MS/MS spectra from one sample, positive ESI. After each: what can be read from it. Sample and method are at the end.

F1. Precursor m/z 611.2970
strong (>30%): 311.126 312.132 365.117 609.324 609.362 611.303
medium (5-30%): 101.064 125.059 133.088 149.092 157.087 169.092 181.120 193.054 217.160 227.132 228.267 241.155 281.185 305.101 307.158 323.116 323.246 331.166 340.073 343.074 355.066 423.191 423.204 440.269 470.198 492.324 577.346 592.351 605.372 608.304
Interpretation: Best ion formula, uncertain: C29H48NaO12+. Another ion of the same compound would help confirm this. Estimated probability 0.79. tR 5.2 min.
Fragment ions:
611.303: C29H48NaO12+ (precursor)
423.204: C22H31O8+
423.191: C18H31O11+
365.117: C16H22NaO8+
355.066: C13H16NaO10+
323.246: C16H35O6+
323.116: C16H19O7+
281.185: C18H26NaO+
241.155: C15H22NaO+
217.160: C15H21O+
157.087: C8H13O3+
149.092: C8H14NaO+

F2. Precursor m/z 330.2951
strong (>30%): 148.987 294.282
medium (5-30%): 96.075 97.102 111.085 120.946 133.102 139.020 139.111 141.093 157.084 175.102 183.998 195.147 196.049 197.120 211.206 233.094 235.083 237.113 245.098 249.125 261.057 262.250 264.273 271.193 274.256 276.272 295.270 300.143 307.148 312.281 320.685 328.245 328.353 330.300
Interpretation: Best ion formula, uncertain: C19H40NO3+. A better scan would help confirm this. Some main peaks are unassigned, so the spectrum may be mixed. tR 5.2 min.

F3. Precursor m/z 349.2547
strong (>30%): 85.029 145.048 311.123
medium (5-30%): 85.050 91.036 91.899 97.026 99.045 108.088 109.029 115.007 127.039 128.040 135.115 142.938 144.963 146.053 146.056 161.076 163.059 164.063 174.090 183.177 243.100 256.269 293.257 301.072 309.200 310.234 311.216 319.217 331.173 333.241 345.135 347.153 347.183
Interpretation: Ion formula C18H37O6+; adduct and structure open. A better scan would help confirm this. tR 5.2 min.

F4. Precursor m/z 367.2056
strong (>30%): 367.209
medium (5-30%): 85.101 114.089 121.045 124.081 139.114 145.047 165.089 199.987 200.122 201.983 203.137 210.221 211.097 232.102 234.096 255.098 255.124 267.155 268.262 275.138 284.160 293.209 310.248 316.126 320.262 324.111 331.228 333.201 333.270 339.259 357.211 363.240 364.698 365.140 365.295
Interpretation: Best ion formula, uncertain: C18H32NaO6+. Another ion of the same compound would help confirm this. Some main peaks are unassigned, so the spectrum may be mixed. tR 5.2 min.

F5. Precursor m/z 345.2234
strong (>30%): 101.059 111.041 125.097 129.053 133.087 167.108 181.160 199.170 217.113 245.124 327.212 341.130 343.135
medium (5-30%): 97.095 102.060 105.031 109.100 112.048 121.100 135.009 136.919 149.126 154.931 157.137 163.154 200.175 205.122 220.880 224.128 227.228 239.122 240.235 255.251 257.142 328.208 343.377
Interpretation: Best ion formula, uncertain: C18H33O6+. A better scan would help confirm this. Some main peaks are unassigned, so the spectrum may be mixed. tR 5.2 min.

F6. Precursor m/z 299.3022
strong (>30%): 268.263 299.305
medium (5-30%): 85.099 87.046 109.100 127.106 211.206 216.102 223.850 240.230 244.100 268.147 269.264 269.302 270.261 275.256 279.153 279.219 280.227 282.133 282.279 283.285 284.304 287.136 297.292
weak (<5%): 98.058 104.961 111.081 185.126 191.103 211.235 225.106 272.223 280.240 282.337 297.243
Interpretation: Best ion formula, uncertain: C18H39N2O+. Estimated probability 0.58. tR 5.3 min.
Fragment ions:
299.305: C18H39N2O+ (precursor)
282.279: C18H36NO+ (NH3 lost)
268.263: C17H34NO+ (CH5N lost)
240.230: C15H30NO+ (C3H9N lost)
211.206: C14H27O+ (C4H12N2 lost)
111.081: C7H11O+
109.100: C8H13+
85.099: C6H13+

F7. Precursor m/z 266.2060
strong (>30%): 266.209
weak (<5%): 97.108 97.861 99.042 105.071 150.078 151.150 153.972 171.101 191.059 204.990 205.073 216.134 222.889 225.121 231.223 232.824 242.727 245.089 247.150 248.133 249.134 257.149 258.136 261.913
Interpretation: Best ion formula, uncertain: C14H29NNaO2+. Another ion of the same compound would help confirm this. tR 5.3 min.

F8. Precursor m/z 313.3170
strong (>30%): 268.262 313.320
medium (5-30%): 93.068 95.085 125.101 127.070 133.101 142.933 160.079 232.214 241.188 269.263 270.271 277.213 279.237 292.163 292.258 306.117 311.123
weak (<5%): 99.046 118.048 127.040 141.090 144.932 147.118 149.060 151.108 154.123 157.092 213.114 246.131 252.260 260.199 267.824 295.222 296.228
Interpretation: Best ion formula, uncertain: C19H41N2O+. A better scan would help confirm this. Estimated probability 0.73. tR 5.4 min.
Fragment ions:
313.320: C19H41N2O+ (precursor)
268.262: C17H34NO+ (C2H7N lost)
154.123: C9H16NO+
147.118: C11H15+
133.101: C10H13+
95.085: C7H11+

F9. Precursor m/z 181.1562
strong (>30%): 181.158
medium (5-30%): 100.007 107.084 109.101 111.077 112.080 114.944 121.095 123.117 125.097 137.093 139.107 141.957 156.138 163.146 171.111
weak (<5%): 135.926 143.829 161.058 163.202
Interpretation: Best ion formula, uncertain: C12H21O+. A better scan would help confirm this. tR 5.4 min.

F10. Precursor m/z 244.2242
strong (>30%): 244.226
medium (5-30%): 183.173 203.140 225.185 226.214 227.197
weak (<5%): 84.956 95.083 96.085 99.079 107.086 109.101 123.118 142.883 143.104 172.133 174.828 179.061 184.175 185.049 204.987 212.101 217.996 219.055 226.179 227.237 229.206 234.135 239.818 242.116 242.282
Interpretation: Best ion formula, uncertain: C14H30NO2+. A better scan would help confirm this. tR 5.4 min.

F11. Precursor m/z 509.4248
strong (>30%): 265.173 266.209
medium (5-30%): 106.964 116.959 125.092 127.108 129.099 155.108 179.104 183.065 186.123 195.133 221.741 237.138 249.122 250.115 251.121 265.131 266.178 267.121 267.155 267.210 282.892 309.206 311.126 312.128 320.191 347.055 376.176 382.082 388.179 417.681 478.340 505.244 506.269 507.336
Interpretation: Best ion formula, uncertain: C28H58N2NaO4+. Another ion of the same compound would help confirm this. Estimated probability 0.70. tR 5.4 min.
Fragment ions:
309.206: C16H30NaO4+
267.155: C13H24NaO4+
195.133: C7H19N2O4+
155.108: C9H15O2+
125.092: C6H14NaO+

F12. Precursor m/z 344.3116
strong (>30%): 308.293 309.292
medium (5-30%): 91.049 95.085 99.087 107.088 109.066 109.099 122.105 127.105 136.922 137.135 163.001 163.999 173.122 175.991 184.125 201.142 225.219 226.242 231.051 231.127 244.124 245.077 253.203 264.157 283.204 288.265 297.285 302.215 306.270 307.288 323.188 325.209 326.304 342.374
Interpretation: Best ion formula, uncertain: C20H42NO3+. A better scan would help confirm this. Some main peaks are unassigned, so the spectrum may be mixed. tR 5.4 min.

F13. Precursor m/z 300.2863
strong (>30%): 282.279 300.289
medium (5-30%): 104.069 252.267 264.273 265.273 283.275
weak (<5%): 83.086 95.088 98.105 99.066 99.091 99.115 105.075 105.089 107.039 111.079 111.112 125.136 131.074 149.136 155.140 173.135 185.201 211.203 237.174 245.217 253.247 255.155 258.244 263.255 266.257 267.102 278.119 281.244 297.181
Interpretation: Ion formula C18H38NO2+; adduct and structure open. A better scan would help confirm this. Estimated probability 0.95. tR 5.5 min.
Fragment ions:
300.289: C18H38NO2+ (precursor)
282.279: C18H36NO+ (H2O lost)
258.244: C15H32NO2+ (C3H6 lost)
252.267: C17H34N+ (CH4O2 lost)
211.203: C14H27O+ (C4H11NO lost)
111.079: C7H11O+
105.089: C5H13O2+
104.069: C4H10NO2+
99.115: C7H15+
83.086: C6H11+

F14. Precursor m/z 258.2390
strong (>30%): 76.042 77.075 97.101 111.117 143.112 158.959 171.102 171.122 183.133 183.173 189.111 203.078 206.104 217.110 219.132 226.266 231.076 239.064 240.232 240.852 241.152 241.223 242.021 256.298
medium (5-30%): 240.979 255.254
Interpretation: Best ion formula, uncertain: C15H32NO2+. A better scan would help confirm this. Some main peaks are unassigned, so the spectrum may be mixed. tR 5.6 min.

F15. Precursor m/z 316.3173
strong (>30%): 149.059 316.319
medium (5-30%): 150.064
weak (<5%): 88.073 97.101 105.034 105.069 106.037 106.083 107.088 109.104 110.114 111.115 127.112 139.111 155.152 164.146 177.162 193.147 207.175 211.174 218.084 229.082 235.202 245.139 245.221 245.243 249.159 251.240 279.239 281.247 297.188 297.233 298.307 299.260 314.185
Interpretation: Best ion formula, uncertain: C19H42NO2+. A better scan would help confirm this. tR 5.6 min.

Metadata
Source: Homo sapiens
Mass spectrometer: maXis
Method: maXis Impact, ESI positive
Material: hand skin swab
Time: 4 months after first collection (Time2)
Extract: ethanol-water (1:1)
Project: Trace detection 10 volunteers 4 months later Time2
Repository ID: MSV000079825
